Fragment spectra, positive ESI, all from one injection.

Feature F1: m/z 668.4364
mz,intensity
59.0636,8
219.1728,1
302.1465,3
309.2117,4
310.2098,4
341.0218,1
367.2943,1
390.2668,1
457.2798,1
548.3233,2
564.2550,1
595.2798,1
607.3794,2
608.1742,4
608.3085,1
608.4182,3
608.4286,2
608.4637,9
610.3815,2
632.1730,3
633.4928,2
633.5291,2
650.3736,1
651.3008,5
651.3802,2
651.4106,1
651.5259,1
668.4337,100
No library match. No formula scored well. Neutral losses: NH3 to 651.4106, C2H4O2 to 608.4182. RT 188 s.

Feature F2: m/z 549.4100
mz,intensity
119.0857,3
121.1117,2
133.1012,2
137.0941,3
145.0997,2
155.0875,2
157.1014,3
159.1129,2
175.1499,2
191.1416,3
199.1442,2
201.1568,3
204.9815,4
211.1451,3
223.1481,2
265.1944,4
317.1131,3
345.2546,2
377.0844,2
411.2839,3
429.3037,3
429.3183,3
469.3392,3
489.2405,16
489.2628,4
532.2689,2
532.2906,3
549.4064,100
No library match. No formula scored well. Low-mass fragments fit 159.1129 C7H15N2O2+, 157.1014 C12H13+, 133.1012 C10H13+, 119.0857 C9H11+. RT 278 s.

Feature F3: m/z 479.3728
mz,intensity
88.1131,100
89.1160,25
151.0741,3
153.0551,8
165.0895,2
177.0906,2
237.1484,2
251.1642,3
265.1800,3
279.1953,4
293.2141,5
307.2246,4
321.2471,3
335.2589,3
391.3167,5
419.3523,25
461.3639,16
Best ion formula, uncertain: C29H51O5+. This spectrum alone may not be enough to confirm it. RT 252 s.

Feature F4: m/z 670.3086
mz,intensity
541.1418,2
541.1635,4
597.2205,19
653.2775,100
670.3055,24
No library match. Tentative formulas, best first: C32H48NO14+, score 0.22. RT 226 s.

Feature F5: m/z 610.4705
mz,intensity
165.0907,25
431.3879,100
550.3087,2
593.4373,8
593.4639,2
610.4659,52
[M+NH4]+ of C35H60O7; a weak lead is Cc1c(C)c2c(c(C)c1OC1OC(CO)C(O)C(O)C1O)CCC(C)(CCCC(C)CCCC(C)CCCC(C)C)O2 or something close to it. Likely class: Prenol lipids. Estimated probability 0.68. RT 300 s.
Possible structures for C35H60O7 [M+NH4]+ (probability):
  Cc1c(C)c2c(c(C)c1OC1OC(CO)C(O)C(O)C1O)CCC(C)(CCCC(C)CCCC(C)CCCC(C)C)O2 (0.68)
  Cc1c(C)c2c(c(C)c1OC1OC(C(O)CO)C(O)C1O)CCC(C)(CCCC(C)CCCC(C)CCCC(C)C)O2 (0.05)
  other (0.27)
Assigned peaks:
  165.0907 C10H13O2+
  431.3879 C29H51O2+
  610.4659 precursor

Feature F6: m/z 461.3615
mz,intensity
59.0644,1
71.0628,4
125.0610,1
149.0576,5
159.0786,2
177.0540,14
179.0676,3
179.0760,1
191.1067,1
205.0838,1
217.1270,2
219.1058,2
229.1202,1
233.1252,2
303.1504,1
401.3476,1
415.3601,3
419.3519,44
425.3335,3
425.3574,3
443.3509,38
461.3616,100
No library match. No formula scored well. Neutral losses: H2O to 443.3509, C2H2O to 419.3519. RT 268 s.

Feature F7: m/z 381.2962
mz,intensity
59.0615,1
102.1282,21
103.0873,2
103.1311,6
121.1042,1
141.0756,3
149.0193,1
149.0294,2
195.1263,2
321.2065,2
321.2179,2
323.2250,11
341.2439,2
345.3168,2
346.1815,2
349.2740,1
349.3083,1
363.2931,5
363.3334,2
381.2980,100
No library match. No formula scored well. Low-mass fragments fit 103.0873 C4H11N2O+, 102.1282 C6H16N+. RT 189 s.

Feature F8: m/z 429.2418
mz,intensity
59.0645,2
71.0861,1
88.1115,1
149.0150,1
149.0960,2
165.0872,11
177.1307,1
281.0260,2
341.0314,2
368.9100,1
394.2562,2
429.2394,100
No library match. Tentative formulas, best first: C21H37N2O5S+, score 0.10. Low-mass fragments fit 88.1115 C5H14N+, 71.0861 C5H11+. RT 303 s.

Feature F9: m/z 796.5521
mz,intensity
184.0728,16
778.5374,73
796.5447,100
Best ion formula, uncertain: C44H79NO9P+. Estimated probability 0.58. RT 254 s.
Assigned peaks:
  184.0728 C5H15NO4P+
  778.5374 C44H77NO8P+
  796.5447 precursor

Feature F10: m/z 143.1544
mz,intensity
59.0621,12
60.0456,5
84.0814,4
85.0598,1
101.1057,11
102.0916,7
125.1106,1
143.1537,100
Best ion formula, uncertain: C8H19N2+. Another ion of the same compound would help confirm this. RT 226 s.

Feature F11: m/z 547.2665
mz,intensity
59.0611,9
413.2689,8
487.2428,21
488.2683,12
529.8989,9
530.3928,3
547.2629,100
Best ion formula, uncertain: C31H40NaO7+. RT 280 s.

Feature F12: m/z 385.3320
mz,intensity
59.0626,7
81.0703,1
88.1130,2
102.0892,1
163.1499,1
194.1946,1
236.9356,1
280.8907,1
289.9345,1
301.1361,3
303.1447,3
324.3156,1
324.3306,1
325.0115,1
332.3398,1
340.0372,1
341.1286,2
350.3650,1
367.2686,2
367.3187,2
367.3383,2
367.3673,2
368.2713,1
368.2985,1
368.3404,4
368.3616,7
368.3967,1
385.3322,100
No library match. No formula scored well. Low-mass fragments fit 81.0703 C6H9+. RT 212 s.

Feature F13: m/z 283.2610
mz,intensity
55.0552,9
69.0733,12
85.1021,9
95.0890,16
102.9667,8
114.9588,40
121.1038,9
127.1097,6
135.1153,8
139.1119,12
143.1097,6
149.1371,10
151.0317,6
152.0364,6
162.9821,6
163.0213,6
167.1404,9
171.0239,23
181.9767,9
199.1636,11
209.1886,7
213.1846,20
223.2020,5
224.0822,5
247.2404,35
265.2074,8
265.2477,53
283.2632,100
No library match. No formula scored well. Neutral losses: 2 H2O to 247.2404. RT 188 s.

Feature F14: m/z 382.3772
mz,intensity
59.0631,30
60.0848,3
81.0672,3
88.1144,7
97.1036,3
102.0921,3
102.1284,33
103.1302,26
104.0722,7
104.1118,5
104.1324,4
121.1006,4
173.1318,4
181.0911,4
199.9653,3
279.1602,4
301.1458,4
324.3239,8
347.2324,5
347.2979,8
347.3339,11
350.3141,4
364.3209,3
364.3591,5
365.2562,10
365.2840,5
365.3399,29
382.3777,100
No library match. No formula scored well. Low-mass fragments fit 173.1318 C13H17+, 121.1006 C9H13+, 102.1284 C6H16N+, 102.0921 C5H12NO+. RT 273 s.

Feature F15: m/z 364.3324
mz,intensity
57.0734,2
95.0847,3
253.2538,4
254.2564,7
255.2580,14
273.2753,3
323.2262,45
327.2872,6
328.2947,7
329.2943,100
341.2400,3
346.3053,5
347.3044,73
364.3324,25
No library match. No formula scored well. Neutral losses: NH3 to 347.3044, H2O + NH3 to 329.2943. RT 194 s.

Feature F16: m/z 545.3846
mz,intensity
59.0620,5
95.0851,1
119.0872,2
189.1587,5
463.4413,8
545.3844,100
Best ion formula, uncertain: C33H53O6+. RT 303 s.

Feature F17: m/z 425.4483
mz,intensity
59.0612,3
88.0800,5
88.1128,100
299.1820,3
Best ion formula, uncertain: C27H57N2O+. This scan alone may not settle the call. Estimated probability 0.73. RT 275 s.
Assigned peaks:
  88.1128 C5H14N+

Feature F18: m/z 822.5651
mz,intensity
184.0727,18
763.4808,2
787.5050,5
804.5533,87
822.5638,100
Probably PC 38:6;O, C46H80NO9P, as [M+H]+. Estimated probability 0.83. RT 271 s.
Assigned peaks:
  184.0727 C5H15NO4P+
  804.5533 C46H79NO8P+
  822.5638 precursor

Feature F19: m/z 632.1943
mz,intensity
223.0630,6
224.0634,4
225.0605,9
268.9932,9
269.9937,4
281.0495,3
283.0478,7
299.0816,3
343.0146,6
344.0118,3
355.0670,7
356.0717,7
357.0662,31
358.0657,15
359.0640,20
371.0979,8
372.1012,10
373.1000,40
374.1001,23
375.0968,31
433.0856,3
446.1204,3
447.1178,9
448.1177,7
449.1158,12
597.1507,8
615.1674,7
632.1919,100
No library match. Tentative formulas, best first: C30H34NO14+, score 0.25. Neutral losses: NH3 to 615.1674. RT 238 s.

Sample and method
Run type: pooled QC
Method: positive mode QTOF
Project: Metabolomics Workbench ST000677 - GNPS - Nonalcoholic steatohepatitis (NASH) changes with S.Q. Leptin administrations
